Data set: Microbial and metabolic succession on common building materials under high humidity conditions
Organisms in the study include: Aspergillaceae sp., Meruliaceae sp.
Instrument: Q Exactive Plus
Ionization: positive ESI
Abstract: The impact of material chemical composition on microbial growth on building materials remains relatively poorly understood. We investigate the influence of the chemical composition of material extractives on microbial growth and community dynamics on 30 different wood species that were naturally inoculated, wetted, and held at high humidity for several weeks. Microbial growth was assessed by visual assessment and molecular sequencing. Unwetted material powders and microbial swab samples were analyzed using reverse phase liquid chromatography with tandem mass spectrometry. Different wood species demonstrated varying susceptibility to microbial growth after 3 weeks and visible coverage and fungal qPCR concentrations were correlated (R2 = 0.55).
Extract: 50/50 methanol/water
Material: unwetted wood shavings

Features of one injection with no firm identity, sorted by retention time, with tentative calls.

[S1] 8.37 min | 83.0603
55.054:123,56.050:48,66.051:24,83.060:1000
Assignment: Ion C4H7N2+, likely [M+H]+ of C4H6N2; structure open.

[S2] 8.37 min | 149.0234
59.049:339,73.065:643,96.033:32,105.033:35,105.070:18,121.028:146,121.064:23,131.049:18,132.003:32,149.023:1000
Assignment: Best ion formula, uncertain: C8H5O3+. Possibly formed in the source.

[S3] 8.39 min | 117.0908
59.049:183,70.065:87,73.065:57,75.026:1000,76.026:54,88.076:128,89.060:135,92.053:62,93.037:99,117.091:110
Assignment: Best ion formula, uncertain: C6H13O2+. This spectrum alone may not be enough to confirm it. Some main peaks are unassigned, so the spectrum may be mixed.

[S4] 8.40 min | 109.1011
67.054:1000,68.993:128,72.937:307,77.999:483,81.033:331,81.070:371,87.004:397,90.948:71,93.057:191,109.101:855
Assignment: Assigned ions: 81.070 C6H9+, 67.054 C5H7+. Best ion formula, uncertain: C8H13+.

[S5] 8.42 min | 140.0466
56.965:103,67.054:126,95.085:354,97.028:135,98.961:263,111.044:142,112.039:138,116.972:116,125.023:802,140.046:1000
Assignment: Fragments with one fitting formula: 125.023 C6H5O3+, 112.039 C5H6NO2+, 111.044 C6H7O2+.

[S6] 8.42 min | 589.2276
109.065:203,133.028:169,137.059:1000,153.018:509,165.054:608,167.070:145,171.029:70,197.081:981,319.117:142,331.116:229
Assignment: Fragment formulas: 197.081 C10H13O4+, 165.054 C9H9O3+, 153.018 C7H5O4+, 137.059 C8H9O2+. Best ion formula, uncertain: C30H37O12+. (p = 0.51)

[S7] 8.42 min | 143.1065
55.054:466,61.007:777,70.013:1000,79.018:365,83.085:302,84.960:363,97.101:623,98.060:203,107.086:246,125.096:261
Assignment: Fragment formulas: 125.096 C8H13O+, 107.086 C8H11+, 97.101 C7H13+, 83.085 C6H11+, 55.054 C4H7+. Ion C8H15O2+, likely [M+H]+ of C8H14O2; structure open.

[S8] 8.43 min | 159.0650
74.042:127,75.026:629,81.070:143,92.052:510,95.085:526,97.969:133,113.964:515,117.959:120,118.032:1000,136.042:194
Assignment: The ion is C7H11O4+. Possibly formed in the source. Some main peaks are unassigned, so the spectrum may be mixed.

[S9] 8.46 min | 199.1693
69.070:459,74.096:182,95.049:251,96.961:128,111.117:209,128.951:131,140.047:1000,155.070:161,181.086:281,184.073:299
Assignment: Fragment formulas: 95.049 C6H7O+, 69.070 C5H9+. Ion C12H23O2+, likely [M+H]+ of C12H22O2; structure open. Some main peaks are unassigned, so the spectrum may be mixed.

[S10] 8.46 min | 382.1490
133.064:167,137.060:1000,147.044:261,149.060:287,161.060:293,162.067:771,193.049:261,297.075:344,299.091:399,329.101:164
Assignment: [M+NH4]+ of C18H20O8; best candidate, uncertain: guaiacylglycerol-beta-vanillic acid ether, COc1cc(C(O)C(CO)Oc2ccc(C(=O)O)cc2OC)ccc1O. (p = 0.52).
Possible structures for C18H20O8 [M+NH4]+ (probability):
guaiacylglycerol-beta-vanillic acid ether, COc1cc(C(O)C(CO)Oc2ccc(C(=O)O)cc2OC)ccc1O: 0.52
COc1cc(C(=O)O)ccc1Oc1ccc(C(O)C(O)CO)cc1OC: 0.07
other: 0.41

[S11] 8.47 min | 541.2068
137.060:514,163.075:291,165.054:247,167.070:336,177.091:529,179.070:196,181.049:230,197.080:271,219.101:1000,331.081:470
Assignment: Peaks explained: 331.081 C17H15O7+, 219.101 C13H15O3+, 177.091 C11H13O2+, 137.060 C8H9O2+. Best ion formula, uncertain: C29H33O10+. (p = 0.85)

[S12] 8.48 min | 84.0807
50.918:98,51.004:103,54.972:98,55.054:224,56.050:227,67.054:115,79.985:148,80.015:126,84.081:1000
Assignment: Peaks explained: 56.050 C3H6N+, 55.054 C4H7+. The ion is C5H10N+.

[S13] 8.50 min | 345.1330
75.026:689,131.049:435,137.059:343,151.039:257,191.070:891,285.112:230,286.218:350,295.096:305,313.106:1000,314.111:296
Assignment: Best ion formula, uncertain: C19H21O6+. Another ion of the same compound would help confirm this. (p = 0.84)

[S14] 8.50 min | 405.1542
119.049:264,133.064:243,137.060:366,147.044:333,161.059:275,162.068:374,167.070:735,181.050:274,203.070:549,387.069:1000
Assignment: Peaks explained: 203.070 C12H11O3+, 167.070 C9H11O3+, 137.060 C8H9O2+. The ion is C21H25O8+. (p = 1.00)

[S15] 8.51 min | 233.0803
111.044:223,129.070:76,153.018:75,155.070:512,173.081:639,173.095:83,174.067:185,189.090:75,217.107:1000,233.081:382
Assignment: Fragments: 189.090 C12H13O2+, 153.018 C7H5O4+, 129.070 C10H9+, 111.044 C6H7O2+. Best ion formula, uncertain: C13H13O4+.

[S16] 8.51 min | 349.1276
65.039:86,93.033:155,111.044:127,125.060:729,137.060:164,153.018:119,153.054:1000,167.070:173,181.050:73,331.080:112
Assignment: Fragment formulas: 153.054 C8H9O3+, 125.060 C7H9O2+. Ion C18H21O7+, likely [M+H]+ of C18H20O7; structure open. (p = 0.83).
Possible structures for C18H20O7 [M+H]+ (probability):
COc1cc(C(O)C(CO)Oc2ccc(C=O)cc2OC)ccc1O: 0.16
COc1cc(C2Oc3cc(CO)cc(OC)c3OC2CO)ccc1O: 0.05
other: 0.79

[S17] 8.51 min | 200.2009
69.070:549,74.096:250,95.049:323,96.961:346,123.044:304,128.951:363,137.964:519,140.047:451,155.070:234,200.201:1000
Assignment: Peaks explained: 74.096 C4H12N+, 69.070 C5H9+. Best ion formula, uncertain: C12H26NO+. Some main peaks are unassigned, so the spectrum may be mixed.

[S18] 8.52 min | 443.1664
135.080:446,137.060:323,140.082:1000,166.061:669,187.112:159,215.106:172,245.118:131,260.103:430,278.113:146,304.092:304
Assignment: Best ion formula, uncertain: C22H28NaO8+. This scan alone may not settle the call. (p = 0.81)

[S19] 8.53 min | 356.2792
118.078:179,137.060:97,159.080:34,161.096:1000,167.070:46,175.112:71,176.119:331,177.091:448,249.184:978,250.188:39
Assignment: Assigned ions: 177.091 C11H13O2+, 175.112 C12H15O+, 161.096 C11H13O+, 137.060 C8H9O2+. [M+NH4]+ of C20H34O4; best candidate, uncertain: 1,4-bis(2-tert-butylperoxypropan-2-yl)benzene, CC(C)(C)OOC(C)(C)c1ccc(C(C)(C)OOC(C)(C)C)cc1. (p = 0.56).
Possible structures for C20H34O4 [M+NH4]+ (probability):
1,4-bis(2-tert-butylperoxypropan-2-yl)benzene, CC(C)(C)OOC(C)(C)c1ccc(C(C)(C)OOC(C)(C)C)cc1: 0.56
other: 0.44

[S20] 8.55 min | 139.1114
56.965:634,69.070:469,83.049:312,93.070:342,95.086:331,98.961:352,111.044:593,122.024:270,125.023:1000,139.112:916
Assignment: Fragments: 95.086 C7H11+, 93.070 C7H9+, 69.070 C5H9+. The ion is C9H15O+.

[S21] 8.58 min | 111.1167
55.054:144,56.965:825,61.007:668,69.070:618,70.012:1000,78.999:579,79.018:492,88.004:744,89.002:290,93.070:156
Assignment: Best ion formula, uncertain: C8H15+. Possibly formed in the source. Some main peaks are unassigned, so the spectrum may be mixed.

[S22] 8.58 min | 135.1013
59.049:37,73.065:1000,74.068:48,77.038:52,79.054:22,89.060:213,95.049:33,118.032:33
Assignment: [M+H]+ of C6H14O3, probably 2-(2-Ethoxyethoxy)ethanol, CCOCCOCCO. Likely class: Organooxygen compounds. (p = 0.80).
Possible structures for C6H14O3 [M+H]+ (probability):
2-(2-Ethoxyethoxy)ethanol, CCOCCOCCO: 0.80
other: 0.20

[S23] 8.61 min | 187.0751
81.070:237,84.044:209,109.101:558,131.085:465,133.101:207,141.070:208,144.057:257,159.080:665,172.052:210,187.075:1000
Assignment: Fragment formulas: 159.080 C11H11O+, 141.070 C11H9+, 131.085 C10H11+. The ion is C12H11O2+.

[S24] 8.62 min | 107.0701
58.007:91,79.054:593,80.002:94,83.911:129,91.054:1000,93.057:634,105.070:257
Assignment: The ion is C4H11O3+. This scan alone may not settle the call. Some main peaks are unassigned, so the spectrum may be mixed.

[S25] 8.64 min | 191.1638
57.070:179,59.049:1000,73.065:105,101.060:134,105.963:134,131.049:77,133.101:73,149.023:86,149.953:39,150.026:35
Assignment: Fragment formulas: 101.060 C5H9O2+, 73.065 C4H9O+, 59.049 C3H7O+, 57.070 C4H9+. Ion C10H23O3+, likely [M+H]+ of C10H22O3; structure open. Likely class: Organooxygen compounds. (p = 0.88).
Possible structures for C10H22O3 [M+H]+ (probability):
1-(1-butoxypropan-2-yloxy)propan-2-ol, CCCCOCC(C)OCC(C)O: 0.20
2-(2-butoxypropoxy)propan-1-ol, CCCCOC(C)COC(C)CO: 0.04
other: 0.76

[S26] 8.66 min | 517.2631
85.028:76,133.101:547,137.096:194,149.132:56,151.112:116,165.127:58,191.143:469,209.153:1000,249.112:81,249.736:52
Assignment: Tentatively Eriojaposide B, CC1=CC(=O)CC(C)(C)C1C=CC(C)OC1OC(COC2OC(C)C(O)C(O)C2O)C(O)C(O)C1O or a related isomer (C25H40O11, [M+H]+). (p = 0.51)

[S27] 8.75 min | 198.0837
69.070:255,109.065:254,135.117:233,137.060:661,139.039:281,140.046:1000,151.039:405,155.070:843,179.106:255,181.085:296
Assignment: Ion C10H13O4+, likely [M+H]+ of C10H12O4; structure open. What was isolated is the M+1 isotope of that ion. (p = 0.75)

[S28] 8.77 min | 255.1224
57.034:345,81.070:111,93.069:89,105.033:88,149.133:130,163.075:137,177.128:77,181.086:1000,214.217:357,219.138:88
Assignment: Fragment formulas: 181.086 C10H13O3+, 57.034 C3H5O+. Best ion formula, uncertain: C13H19O5+. (p = 0.64).
Possible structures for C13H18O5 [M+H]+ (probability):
1-[4-(2,3-dihydroxypropoxy)-3-methoxyphenyl]propan-1-one, CCC(=O)c1ccc(OCC(O)CO)c(OC)c1: 0.04
CCOC(=O)C1(O)COC2=C1C(=O)CCC2(C)C: 0.04
CCC(=O)OCCC1CC(=O)C2(CC=CCO2)O1 (in silico): 0.04
other: 0.88

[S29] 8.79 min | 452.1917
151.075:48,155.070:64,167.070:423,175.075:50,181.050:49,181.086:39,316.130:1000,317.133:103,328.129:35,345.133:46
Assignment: Fragments with one fitting formula: 155.070 C8H11O3+.

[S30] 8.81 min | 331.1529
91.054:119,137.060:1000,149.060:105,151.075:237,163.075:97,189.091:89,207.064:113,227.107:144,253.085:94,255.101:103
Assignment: Fragment formulas: 227.107 C15H15O2+, 151.075 C9H11O2+, 137.060 C8H9O2+. Ion C19H23O5+, likely [M+H]+ of C19H22O5; structure open. (p = 0.89)

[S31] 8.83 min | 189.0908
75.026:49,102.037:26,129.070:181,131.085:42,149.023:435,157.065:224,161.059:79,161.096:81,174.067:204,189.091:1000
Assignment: The ion is C12H13O2+. Possibly formed in the source. (p = 0.93)

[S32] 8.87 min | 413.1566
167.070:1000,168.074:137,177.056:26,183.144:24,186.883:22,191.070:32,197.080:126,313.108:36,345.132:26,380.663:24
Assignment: Fragment formulas: 197.080 C10H13O4+, 167.070 C9H11O3+. Best ion formula, uncertain: C21H26NaO7+. (p = 0.61)

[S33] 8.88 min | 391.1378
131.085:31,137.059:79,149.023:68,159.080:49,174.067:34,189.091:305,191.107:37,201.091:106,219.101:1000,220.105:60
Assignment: Fragments: 219.101 C13H15O3+, 201.091 C13H13O2+, 189.091 C12H13O2+. Ion C20H23O8+, likely [M+H]+ of C20H22O8; structure open. (p = 0.78)

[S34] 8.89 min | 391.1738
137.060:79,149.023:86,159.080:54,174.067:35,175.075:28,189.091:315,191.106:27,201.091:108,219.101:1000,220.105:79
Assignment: Peaks explained: 219.101 C13H15O3+, 201.091 C13H13O2+, 189.091 C12H13O2+. Tentatively 5-Methoxy-(+)-isolariciresinol, COc1cc2c(cc1O)C(c1cc(OC)c(O)c(OC)c1)C(CO)C(CO)C2 or a related isomer (C21H26O7, [M+H]+). Likely class: Aryltetralin lignans. (p = 0.51).
Possible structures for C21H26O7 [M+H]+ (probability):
5-Methoxy-(+)-isolariciresinol, COc1cc2c(cc1O)C(c1cc(OC)c(O)c(OC)c1)C(CO)C(CO)C2: 0.35
5'-Methoxylariciresinol, COc1cc(CC2COC(c3cc(OC)c(O)c(OC)c3)C2CO)ccc1O: 0.04
8-methoxyisolariciresinol, COc1cc(C2c3c(cc(OC)c(O)c3OC)CC(CO)C2CO)ccc1O: 0.04
other: 0.57
